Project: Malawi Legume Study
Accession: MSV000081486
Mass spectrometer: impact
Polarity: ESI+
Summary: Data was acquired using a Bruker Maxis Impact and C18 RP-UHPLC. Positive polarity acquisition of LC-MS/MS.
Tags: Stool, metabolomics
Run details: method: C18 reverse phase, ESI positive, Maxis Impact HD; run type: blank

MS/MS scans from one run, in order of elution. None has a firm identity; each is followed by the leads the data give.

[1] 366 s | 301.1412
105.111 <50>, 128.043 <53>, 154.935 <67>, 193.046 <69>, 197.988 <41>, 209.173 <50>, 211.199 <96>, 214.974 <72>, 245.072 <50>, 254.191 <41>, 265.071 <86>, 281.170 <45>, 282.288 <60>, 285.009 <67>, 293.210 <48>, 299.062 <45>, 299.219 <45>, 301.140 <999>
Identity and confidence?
Ion formula probably C16H22NaO4+. This scan alone may not settle the call.

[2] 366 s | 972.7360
137.098 <157>, 251.059 <110>, 264.269 <999> C18H34N+, 265.284 <175>, 282.282 <267>, 283.277 <110>, 459.249 <106>, 536.306 <110> C25H46NO11+, 612.294 <106>, 612.609 <116> C42H78NO+, 630.616 <931> C42H80NO2+, 631.623 <233>, 632.631 <171> C42H82NO2+, 633.626 <120>, 648.630 <127> C42H82NO3+, 954.727 <205> C54H100NO12+, 955.719 <127>, 967.983 <113>
Annotation?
Likely formula C54H101NO13 ([M+H]+, ion C54H102NO13+). Class: Sphingolipids.

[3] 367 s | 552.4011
86.097 <214> C5H12N+, 104.011 <76>, 104.109 <176>, 124.994 <102>, 184.074 <923> C5H15NO4P+, 229.950 <69>, 258.107 <71>, 266.279 <62>, 316.378 <90>, 324.953 <59>, 439.220 <71>, 461.238 <78>, 477.207 <78>, 530.049 <88>, 534.386 <97>, 548.871 <69>, 550.387 <88>, 552.406 <999> C28H59NO7P+ precursor
Which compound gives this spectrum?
Likely formula C28H58NO7P ([M+H]+, ion C28H59NO7P+).

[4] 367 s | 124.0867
107.060 <20> C6H7N2+, 115.966 <16>, 124.086 <999> C6H10N3+ precursor
What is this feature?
Likely formula C6H9N3 ([M+H]+, ion C6H10N3+).
Candidates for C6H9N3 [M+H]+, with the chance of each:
- 2-amino-4,6-dimethylpyrimidine, Cc1cc(C)nc(N)n1 0.13
- benzene-1,3,5-triamine, Nc1cc(N)cc(N)c1 0.04
- 2,5-dimethylpyrimidin-4-amine, Cc1ncc(C)c(N)n1 0.04
- none of these 0.79

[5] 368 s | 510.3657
104.107 <199>, 123.114 <55>, 142.026 <999>, 147.110 <42>, 149.132 <49> C11H17+, 184.075 <85> C12H10NO+, 247.064 <44>, 259.242 <48> C19H31+, 337.274 <47>, 339.291 <123>, 340.294 <52>, 341.304 <342> C21H41O3+, 342.301 <62> C20H40NO3+, 367.330 <43>, 369.349 <287>, 370.352 <98>, 371.351 <48>, 508.380 <59>
Best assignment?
Ion formula probably C25H52NO9+. This scan alone may not settle the call.

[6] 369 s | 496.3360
104.106 <213> C5H14NO+, 124.999 <39>, 155.014 <31>, 184.074 <999> C5H15NO4P+, 258.105 <28>, 294.288 <31>, 313.274 <61> C19H37O3+, 322.348 <179> C22H44N+, 323.284 <27>, 323.352 <50>, 340.351 <30>, 353.306 <51> C22H41O3+, 478.322 <35>, 479.328 <30>, 481.290 <27>, 494.247 <26>, 494.356 <223>, 496.341 <823> C24H51NO7P+ precursor
Identity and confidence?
Ion formula probably C24H51NO7P+. Class: Glycerophospholipids. This scan alone may not settle the call.

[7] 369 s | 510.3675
86.096 <47> C5H12N+, 95.087 <47>, 104.107 <148> C5H14NO+, 124.998 <39>, 135.117 <39>, 142.027 <999> C2H9NO4P+, 165.168 <41>, 175.148 <39>, 184.076 <181> C12H10NO+, 229.198 <42>, 339.289 <108>, 341.305 <347>, 342.309 <48>, 368.336 <40>, 369.352 <365> C27H45+, 370.354 <113>, 503.917 <39>, 508.370 <122>
Identity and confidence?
Ion formula probably C29H53NO4P+. This scan alone may not settle the call.

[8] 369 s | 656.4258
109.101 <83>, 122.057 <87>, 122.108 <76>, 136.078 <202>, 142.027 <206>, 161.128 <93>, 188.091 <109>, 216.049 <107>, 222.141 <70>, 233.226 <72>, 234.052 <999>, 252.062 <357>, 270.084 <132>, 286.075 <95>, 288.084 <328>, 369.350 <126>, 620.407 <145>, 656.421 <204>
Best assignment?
Losses from the precursor: 2 H2O to 620.407. Fragments with one fitting formula: 109.101 C8H13+. No formula scored well. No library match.

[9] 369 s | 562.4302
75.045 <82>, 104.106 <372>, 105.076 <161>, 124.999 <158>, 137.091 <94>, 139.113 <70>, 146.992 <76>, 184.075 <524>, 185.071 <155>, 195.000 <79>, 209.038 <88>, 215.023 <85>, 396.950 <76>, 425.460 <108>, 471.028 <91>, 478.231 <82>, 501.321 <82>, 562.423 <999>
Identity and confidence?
Fragments with one fitting formula: 139.113 C9H15O+, 104.106 C5H14NO+. Commonly read as 104.106 (choline), though other structures fit. No formula scored well. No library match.

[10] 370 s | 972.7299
127.851 <61>, 197.080 <68> C10H13O4+, 252.264 <59>, 264.270 <999> C18H34N+, 265.275 <291>, 282.279 <178> C18H36NO+, 292.212 <59> C14H30NO5+, 435.015 <57>, 612.612 <92> C42H78NO+, 628.608 <61>, 630.621 <322> C42H80NO2+, 631.620 <191>, 632.634 <77> C42H82NO2+, 644.030 <57>, 649.616 <70> C42H81O4+, 954.727 <158> C54H100NO12+, 955.730 <184>, 961.429 <66>
What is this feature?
Probably Hex2Cer 42:2;O2, C54H101NO13, as [M+H]+.

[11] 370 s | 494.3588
104.109 <217>, 125.001 <68> C2H6O4P+, 133.099 <34>, 184.074 <999> C5H15NO4P+, 229.047 <32>, 313.271 <36>, 322.352 <91>, 339.290 <39>, 341.306 <37>, 342.763 <32>, 353.303 <123> C22H41O3+, 354.308 <38>, 355.321 <32>, 418.029 <32>, 476.338 <53>, 477.446 <32>, 492.336 <41>, 494.362 <416> C25H53NO6P+ precursor
What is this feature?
Likely formula C25H52NO6P ([M+H]+, ion C25H53NO6P+). Class: Glycerophospholipids.

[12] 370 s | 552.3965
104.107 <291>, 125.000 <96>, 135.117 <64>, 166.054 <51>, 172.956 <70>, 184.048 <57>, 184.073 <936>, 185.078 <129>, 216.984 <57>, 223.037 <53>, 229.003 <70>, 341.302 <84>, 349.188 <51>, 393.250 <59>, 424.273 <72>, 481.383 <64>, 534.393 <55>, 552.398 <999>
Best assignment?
Fragments with one fitting formula: 135.117 C10H15+, 104.107 C5H14NO+. Commonly read as 104.107 (choline), though other structures fit. No formula scored well. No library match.

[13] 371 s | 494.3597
98.987 <57>, 104.108 <348> C5H14NO+, 111.121 <57>, 125.002 <59>, 126.090 <62>, 155.011 <131> C3H8O5P+, 184.023 <56>, 184.074 <999>, 229.046 <62>, 307.164 <59>, 313.269 <115>, 322.346 <405> C22H44N+, 323.376 <75>, 325.928 <57>, 341.307 <94> C21H41O3+, 353.303 <370> C22H41O3+, 354.311 <77>, 494.362 <619> C25H53NO6P+ precursor
Best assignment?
A weak lead: LPC O-17:1, C25H52NO6P, [M+H]+.

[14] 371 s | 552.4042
104.105 <97>, 125.002 <132>, 155.009 <81> C3H8O5P+, 179.025 <59>, 184.073 <579> C5H15NO4P+, 185.082 <76> C9H13O4+, 237.001 <53>, 242.030 <59>, 242.287 <62>, 273.180 <61>, 281.046 <57>, 360.026 <53>, 384.401 <64>, 407.717 <62>, 532.382 <95>, 534.397 <87>, 550.383 <59>, 552.401 <999> C28H59NO7P+ precursor
What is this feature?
Likely formula C28H58NO7P ([M+H]+, ion C28H59NO7P+). Class: Glycerophospholipids.

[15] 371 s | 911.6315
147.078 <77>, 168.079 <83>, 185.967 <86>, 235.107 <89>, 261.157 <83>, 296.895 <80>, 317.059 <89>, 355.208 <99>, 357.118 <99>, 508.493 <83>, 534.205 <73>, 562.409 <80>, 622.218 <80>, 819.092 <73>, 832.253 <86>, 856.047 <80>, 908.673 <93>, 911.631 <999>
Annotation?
Ion formula C45H92NaO16+; adduct and structure open. Another ion of the same compound would help confirm this.

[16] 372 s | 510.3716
104.105 <57>, 135.117 <40> C10H15+, 142.026 <999> C2H9NO4P+, 147.115 <45>, 149.134 <28>, 161.132 <119> C12H17+, 173.021 <43>, 184.074 <41> C5H15NO4P+, 189.158 <57>, 337.271 <55>, 339.295 <61>, 341.307 <276>, 342.310 <88>, 369.350 <299> C27H45+, 370.359 <106>, 371.363 <45>, 507.278 <47>, 508.380 <112>
What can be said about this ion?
[M+H]+ of C29H52NO4P; probably CC(C)CCCC(C)C1CCC2C3CC=C4CC(OP(=O)(O)OCCN)CCC4(C)C3CCC12C or a near isomer. Class: Steroids and steroid derivatives.
Candidates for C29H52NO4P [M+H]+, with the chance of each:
- CC(C)CCCC(C)C1CCC2C3CC=C4CC(OP(=O)(O)OCCN)CCC4(C)C3CCC12C 0.16
- none of these 0.84

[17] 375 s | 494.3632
83.086 <93> C6H11+, 104.107 <137> C5H14NO+, 113.059 <78> C6H9O2+, 137.100 <73>, 155.009 <100> C3H8O5P+, 165.175 <81>, 173.017 <95>, 184.072 <503> C5H15NO4P+, 216.062 <112> C5H15NO6P+, 313.285 <134>, 322.346 <674> C22H44N+, 323.357 <90>, 339.288 <88> C21H39O3+, 340.358 <122> C22H46NO+, 341.287 <110>, 353.304 <999> C22H41O3+, 354.309 <117>, 494.361 <762> C25H53NO6P+ precursor
Best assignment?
A weak lead: LPC O-17:1, C25H52NO6P, [M+H]+. This scan alone may not settle the call.

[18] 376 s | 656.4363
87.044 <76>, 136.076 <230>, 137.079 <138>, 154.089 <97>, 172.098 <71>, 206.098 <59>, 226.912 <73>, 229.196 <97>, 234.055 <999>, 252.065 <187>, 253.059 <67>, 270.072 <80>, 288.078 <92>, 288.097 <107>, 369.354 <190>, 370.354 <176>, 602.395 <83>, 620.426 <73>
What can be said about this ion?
Fragments with one fitting formula: 87.044 C4H7O2+. No formula scored well. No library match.

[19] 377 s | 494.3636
97.101 <58> C7H13+, 104.106 <55> C5H14NO+, 154.943 <49>, 184.074 <173> C5H15NO4P+, 313.270 <57>, 320.330 <61> C22H42N+, 322.347 <242> C22H44N+, 323.352 <128>, 340.359 <127> C22H46NO+, 341.305 <58> C21H41O3+, 341.359 <56>, 353.302 <467> C22H41O3+, 354.309 <142>, 355.312 <68>, 420.323 <49> C22H47NO4P+, 437.201 <68>, 477.332 <50> C25H50O6P+, 494.361 <999> C25H53NO6P+ precursor
What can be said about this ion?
A weak lead: LPC O-17:1, C25H52NO6P, [M+H]+. This scan alone may not settle the call.

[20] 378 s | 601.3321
98.989 <36>, 113.132 <33>, 123.124 <42>, 155.008 <93>, 262.919 <35>, 279.087 <34>, 335.072 <132> C9H20O11P+, 339.290 <127> C21H39O3+, 341.247 <59> C16H38O5P+, 341.307 <999> C21H41O3+, 342.310 <234>, 343.310 <34>, 427.749 <33>, 447.389 <45>, 514.728 <37>, 565.319 <67>, 583.325 <147> C27H52O11P+, 584.329 <58>
What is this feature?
Probably LPI 18:0, C27H53O12P, as [M+H]+.

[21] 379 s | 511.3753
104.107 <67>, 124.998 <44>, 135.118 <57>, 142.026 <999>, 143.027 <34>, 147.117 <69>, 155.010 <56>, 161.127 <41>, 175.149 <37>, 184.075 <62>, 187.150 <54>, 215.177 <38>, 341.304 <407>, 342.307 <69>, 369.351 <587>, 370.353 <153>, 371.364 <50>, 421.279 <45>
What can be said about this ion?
Fragments with one fitting formula: 147.117 C11H15+, 135.118 C10H15+, 104.107 C5H14NO+. No formula scored well. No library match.

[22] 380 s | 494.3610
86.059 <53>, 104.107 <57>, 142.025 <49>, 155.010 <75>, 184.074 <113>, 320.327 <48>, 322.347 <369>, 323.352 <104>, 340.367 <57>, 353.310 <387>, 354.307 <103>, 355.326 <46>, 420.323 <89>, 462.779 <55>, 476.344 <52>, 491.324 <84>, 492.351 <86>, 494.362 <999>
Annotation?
Ion formula probably C25H53NO6P+. This scan alone may not settle the call.

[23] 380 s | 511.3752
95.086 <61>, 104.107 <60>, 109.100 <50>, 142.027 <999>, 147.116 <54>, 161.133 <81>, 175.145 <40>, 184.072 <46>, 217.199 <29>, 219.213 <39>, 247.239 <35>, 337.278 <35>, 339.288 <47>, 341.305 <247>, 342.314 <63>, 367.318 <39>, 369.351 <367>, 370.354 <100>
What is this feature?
Fragments with one fitting formula: 161.133 C12H17+, 104.107 C5H14NO+, 95.086 C7H11+. No formula scored well. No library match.

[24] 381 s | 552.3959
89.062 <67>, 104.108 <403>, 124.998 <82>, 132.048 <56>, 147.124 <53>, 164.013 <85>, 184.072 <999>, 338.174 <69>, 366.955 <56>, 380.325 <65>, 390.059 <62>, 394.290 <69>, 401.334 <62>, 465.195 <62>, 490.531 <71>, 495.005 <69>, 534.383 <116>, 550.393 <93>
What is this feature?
Losses from the precursor: H2O to 534.383. Fragments with one fitting formula: 147.124 C5H15N4O+, 104.108 C5H14NO+. Commonly read as 104.108 (choline), though other structures fit. No formula scored well. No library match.

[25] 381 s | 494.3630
81.074 <68>, 155.012 <135>, 181.086 <58> C10H13O3+, 184.073 <139> C5H15NO4P+, 198.048 <75>, 280.267 <62>, 313.269 <68>, 322.348 <611> C22H44N+, 323.352 <130>, 340.364 <200>, 341.349 <57>, 353.303 <356> C22H41O3+, 354.304 <100>, 375.106 <57>, 393.226 <97>, 451.313 <58>, 476.355 <115>, 494.363 <999> C25H53NO6P+ precursor
Identity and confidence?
Ion formula probably C25H53NO6P+.
